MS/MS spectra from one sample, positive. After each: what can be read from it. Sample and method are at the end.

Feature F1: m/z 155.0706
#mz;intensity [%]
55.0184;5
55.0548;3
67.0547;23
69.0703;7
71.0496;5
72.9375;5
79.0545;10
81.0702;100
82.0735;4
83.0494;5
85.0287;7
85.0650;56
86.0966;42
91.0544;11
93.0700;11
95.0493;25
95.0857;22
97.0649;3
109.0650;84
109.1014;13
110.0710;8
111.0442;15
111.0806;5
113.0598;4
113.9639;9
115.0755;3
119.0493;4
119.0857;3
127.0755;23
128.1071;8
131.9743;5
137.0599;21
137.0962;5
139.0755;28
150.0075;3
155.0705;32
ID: Precursor loses CO to 127.0755, CH2O2 to 109.0650, C2H4O2 to 95.0493, C2H2O3 to 81.0702. Small ions: 109.0650 C7H9O+, 95.0857 C7H11+, 95.0493 C6H7O+, 93.0700 C7H9+, 91.0544 C7H7+, 85.0650 C5H9O+, 85.0287 C4H5O2+, 81.0702 C6H9+, 79.0545 C6H7+, 69.0703 C5H9+, 67.0547 C5H7+, 55.0184 C3H3O+. No confident formula. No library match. Retention 1.8 min.

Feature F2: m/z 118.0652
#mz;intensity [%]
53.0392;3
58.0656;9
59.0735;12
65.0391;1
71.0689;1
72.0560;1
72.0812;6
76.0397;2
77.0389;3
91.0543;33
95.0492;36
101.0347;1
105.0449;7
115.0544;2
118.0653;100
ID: Composition C8H8N+; not identified further. Retention 2.0 min.

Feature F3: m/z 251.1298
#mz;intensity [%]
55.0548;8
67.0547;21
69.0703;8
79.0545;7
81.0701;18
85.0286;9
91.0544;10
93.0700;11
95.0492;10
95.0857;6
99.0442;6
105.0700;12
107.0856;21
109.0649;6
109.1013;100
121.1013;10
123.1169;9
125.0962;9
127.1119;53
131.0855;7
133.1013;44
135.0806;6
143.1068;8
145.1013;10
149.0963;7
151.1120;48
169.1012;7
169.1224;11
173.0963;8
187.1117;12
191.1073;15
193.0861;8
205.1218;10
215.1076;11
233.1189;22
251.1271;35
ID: Precursor loses H2O to 233.1189, 2 H2O to 215.1076. Small ions: 151.1120 C10H15O+, 145.1013 C11H13+, 133.1013 C10H13+, 131.0855 C10H11+, 123.1169 C9H15+, 121.1013 C9H13+, 109.1013 C8H13+, 109.0649 C7H9O+, 107.0856 C8H11+, 105.0700 C8H9+, 95.0857 C7H11+, 93.0700 C7H9+, 91.0544 C7H7+, 85.0286 C4H5O2+, 81.0701 C6H9+, 79.0545 C6H7+, 69.0703 C5H9+, 67.0547 C5H7+, 55.0548 C4H7+. No confident formula. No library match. Retention 2.6 min.

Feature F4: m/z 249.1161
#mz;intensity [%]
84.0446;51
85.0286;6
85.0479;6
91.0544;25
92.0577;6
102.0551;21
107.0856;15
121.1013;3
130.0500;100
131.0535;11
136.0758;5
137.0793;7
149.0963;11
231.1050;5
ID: Small ions: 107.0856 C8H11+, 91.0544 C7H7+, 85.0286 C4H5O2+. Possible markers: 91.0544 (benzyl or tropylium). No confident formula. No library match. Retention 1.7 min.

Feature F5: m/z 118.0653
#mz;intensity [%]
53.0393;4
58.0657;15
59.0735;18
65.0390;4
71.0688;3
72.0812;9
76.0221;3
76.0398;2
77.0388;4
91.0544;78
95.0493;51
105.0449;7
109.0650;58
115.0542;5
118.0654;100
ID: Composition C8H8N+; not identified further. May be an in-source fragment. Retention 2.4 min.

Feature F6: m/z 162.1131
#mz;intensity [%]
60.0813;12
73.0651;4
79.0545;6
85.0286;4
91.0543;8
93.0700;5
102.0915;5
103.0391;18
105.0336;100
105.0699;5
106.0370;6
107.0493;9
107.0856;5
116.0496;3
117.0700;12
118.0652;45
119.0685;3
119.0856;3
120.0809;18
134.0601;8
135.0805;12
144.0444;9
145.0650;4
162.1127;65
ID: Composition C7H16NO3+; not identified further. Some main peaks are unassigned, so the spectrum may be mixed. Retention 2.3 min.

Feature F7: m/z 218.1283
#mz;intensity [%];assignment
56.0501;100;C3H6N+
58.0657;5;C3H8N+
70.0656;4;
79.0545;4;
85.0287;3;
86.0966;6;C5H12N+
91.0543;5;C7H7+
93.0700;11;C7H9+
95.0857;6;C7H11+
97.0761;19;C5H9N2+
99.0918;5;C5H11N2+
107.0492;4;
107.0857;3;
117.0700;5;C9H9+
119.0857;4;
121.0648;7;C8H9O+ (loss of C4H7N3)
125.0711;5;C6H9N2O+ (loss of C6H7N)
135.0806;18;C9H11O+ (loss of C3H5N3)
137.0962;6;C9H13O+ (loss of C3H3N3)
139.0755;15;
144.0446;5;C9H6NO+ (loss of C3H10N2)
153.0912;5;
155.0706;10;
155.1068;8;
157.0863;7;
159.0919;6;C10H11N2+ (loss of C2H5NO)
163.0756;13;
181.0862;6;
187.0868;5;C11H11N2O+ (loss of CH5N)
199.0966;6;
218.1288;10;C12H16N3O+ precursor
ID: [M+H]+ of C12H15N3O; best candidate, uncertain: Noramidopyrine, CNc1c(C)n(C)n(-c2ccccc2)c1=O. (p = 0.68). Retention 2.1 min.
Ranked candidates for C12H15N3O [M+H]+: Noramidopyrine, CNc1c(C)n(C)n(-c2ccccc2)c1=O 0.68; not listed 0.32

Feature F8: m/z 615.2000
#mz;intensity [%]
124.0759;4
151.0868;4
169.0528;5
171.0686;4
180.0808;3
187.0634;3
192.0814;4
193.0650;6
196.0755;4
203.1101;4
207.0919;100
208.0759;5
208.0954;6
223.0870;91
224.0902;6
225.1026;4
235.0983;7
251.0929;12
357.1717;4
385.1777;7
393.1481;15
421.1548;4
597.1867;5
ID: Tentative formulas, best first: C33H31N2O10+ 0.22. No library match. Retention 2.8 min.

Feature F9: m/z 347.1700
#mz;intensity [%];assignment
60.0813;30;
81.0701;22;C6H9+
85.0286;100;C4H5O2+
86.0319;18;
88.0396;18;
91.0543;14;C7H7+
93.0700;33;C7H9+
95.0856;32;C7H11+
105.0701;22;C8H9+
107.0857;63;C8H11+
109.1013;30;C8H13+
119.0857;47;C9H11+
120.0890;19;
121.1013;18;C9H13+
122.0271;55;
130.0500;59;
133.1013;37;C10H13+
135.1169;55;C10H15+
137.0962;19;C9H13O+
141.0183;23;C6H5O4+
145.1012;14;C11H13+
147.0806;32;C10H11O+
147.1170;14;C11H15+
148.0841;14;
149.0963;24;C10H13O+
153.1276;39;C10H17O+
159.1171;14;C12H15+
161.0964;27;C11H13O+
162.0222;29;
164.0378;25;
165.0913;29;C10H13O2+
166.0948;15;
171.1017;14;C9H15O3+
189.0912;20;C12H13O2+
207.1016;15;
225.1125;14;C12H17O4+
ID: Likely formula C16H26O8 ([M+H]+, ion C16H27O8+). (p = 0.84). Retention 2.5 min.

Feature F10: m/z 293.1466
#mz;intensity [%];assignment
81.0701;1;C6H9+
95.0856;1;
120.0809;3;C8H10N+
123.0530;4;C4H8N2NaO+
124.0370;2;C4H7NNaO2+
133.1017;1;
135.1169;1;C10H15+
147.1170;1;
151.0481;11;C5H8N2NaO2+
151.1118;1;C10H15O+
152.0321;12;C5H7NNaO3+
153.0160;1;
165.1283;1;C11H17O+
166.0863;1;
169.0587;14;C5H10N2NaO3+
203.0707;1;
211.1330;1;C12H19O3+ (loss of CH3N2NaO)
248.1262;1;C12H19NNaO3+ (loss of CH3NO)
275.1332;1;
276.1206;12;C13H19NNaO4+ (loss of NH3)
277.1247;1;
293.1472;100;C13H22N2NaO4+ precursor
ID: Tentatively the lipid FA 8:1 amide of glutamine (C13H22N2O4, [M+Na]+). (p = 0.57). Retention 2.7 min.

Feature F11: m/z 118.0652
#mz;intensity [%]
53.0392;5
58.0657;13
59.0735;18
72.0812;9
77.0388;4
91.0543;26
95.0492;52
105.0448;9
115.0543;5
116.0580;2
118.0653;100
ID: Composition C8H8N+; not identified further. Retention 2.7 min.

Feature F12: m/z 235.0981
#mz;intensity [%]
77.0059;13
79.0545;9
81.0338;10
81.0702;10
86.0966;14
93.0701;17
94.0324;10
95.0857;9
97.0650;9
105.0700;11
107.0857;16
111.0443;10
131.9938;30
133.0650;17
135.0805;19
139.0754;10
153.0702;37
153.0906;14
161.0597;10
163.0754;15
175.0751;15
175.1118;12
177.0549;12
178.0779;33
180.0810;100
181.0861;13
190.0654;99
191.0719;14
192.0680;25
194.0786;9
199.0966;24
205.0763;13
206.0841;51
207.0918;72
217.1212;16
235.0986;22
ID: Likely formula C14H10N4 ([M+H]+, ion C14H11N4+). Retention 2.1 min.

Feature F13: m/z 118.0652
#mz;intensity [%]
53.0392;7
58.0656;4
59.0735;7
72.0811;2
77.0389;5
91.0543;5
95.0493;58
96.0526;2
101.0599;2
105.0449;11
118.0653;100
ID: Tentative composition C8H8N+. Retention 1.7 min.

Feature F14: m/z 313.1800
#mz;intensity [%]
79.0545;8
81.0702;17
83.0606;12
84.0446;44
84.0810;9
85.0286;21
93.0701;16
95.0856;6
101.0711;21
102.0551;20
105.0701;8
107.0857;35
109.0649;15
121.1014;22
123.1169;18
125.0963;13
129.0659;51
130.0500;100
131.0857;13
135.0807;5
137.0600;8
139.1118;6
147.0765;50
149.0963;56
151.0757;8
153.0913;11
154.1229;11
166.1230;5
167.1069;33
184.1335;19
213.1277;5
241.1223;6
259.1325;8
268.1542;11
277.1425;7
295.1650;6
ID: Small ions: 166.1230 C10H16NO+, 154.1229 C9H16NO+, 149.0963 C10H13O+, 135.0807 C9H11O+, 131.0857 C10H11+, 125.0963 C8H13O+, 123.1169 C9H15+, 121.1014 C9H13+, 107.0857 C8H11+, 105.0701 C8H9+, 102.0551 C4H8NO2+, 101.0711 C4H9N2O+, 95.0856 C7H11+, 93.0701 C7H9+, 85.0286 C4H5O2+, 84.0810 C5H10N+, 84.0446 C4H6NO+, 83.0606 C4H7N2+, 81.0702 C6H9+, 79.0545 C6H7+. Possible markers: 84.0446 (glutamate or glutamine fragment). No confident formula. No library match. Retention 2.1 min.

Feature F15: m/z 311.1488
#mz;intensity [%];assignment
81.0338;34;C5H5O+
81.0702;36;C6H9+
84.0446;23;
85.0286;24;C4H5O2+
93.0701;24;C7H9+
95.0857;14;C7H11+
97.0650;14;C6H9O+
105.0700;35;C8H9+
107.0857;29;C8H11+
109.0649;12;C7H9O+
109.1014;26;C8H13+
119.0857;31;C9H11+
121.1014;34;C9H13+
123.1170;16;C9H15+
129.0657;22;
130.0501;100;
133.1013;28;C10H13+
134.0602;53;
135.1169;20;C10H15+
145.1013;26;C11H13+
147.0765;48;
147.1170;47;C11H15+
157.1014;15;C12H13+
159.1171;27;C12H15+
163.1119;12;C11H15O+
165.1276;20;C11H17O+
175.1120;16;C12H15O+
183.1172;12;C14H15+
201.1275;16;C14H17O+
211.1124;13;C15H15O+
229.1227;16;C15H17O2+ (loss of CH6O4)
247.1329;23;C15H19O3+ (loss of CH2O2 + H2O)
251.0486;12;
275.1279;16;C16H19O4+ (loss of 2 H2O)
293.1381;20;C16H21O5+ (loss of H2O)
311.1476;44;C16H23O6+ precursor
ID: Likely formula C16H22O6 ([M+H]+, ion C16H23O6+). A better scan would help confirm this. (p = 0.73). Retention 2.5 min.

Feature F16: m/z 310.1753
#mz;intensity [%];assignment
84.0446;12;C4H6NO+
91.0543;7;C7H7+
101.0710;3;
129.0659;15;C5H9N2O2+
130.0499;100;C5H8NO3+
136.0758;14;C8H10NO+
147.0765;13;C5H11N2O3+
247.1077;4;C13H15N2O3+ (loss of C2H9NO)
248.0916;7;
265.1181;17;C13H17N2O4+ (loss of C2H7N)
ID: Tentative composition C15H24N3O4+. (p = 0.89). Retention 1.6 min.

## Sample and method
Organism: Homo sapiens
Acquired on: Q Exactive
Preparation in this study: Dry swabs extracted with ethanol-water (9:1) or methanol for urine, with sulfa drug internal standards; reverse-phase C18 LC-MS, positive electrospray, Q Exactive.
This injection: material: urine; method: C18 positive ESI, Q Exactive; extract: methanol; clinical group: healthy
Data set: Amerindians UrbanizationGradient
MassIVE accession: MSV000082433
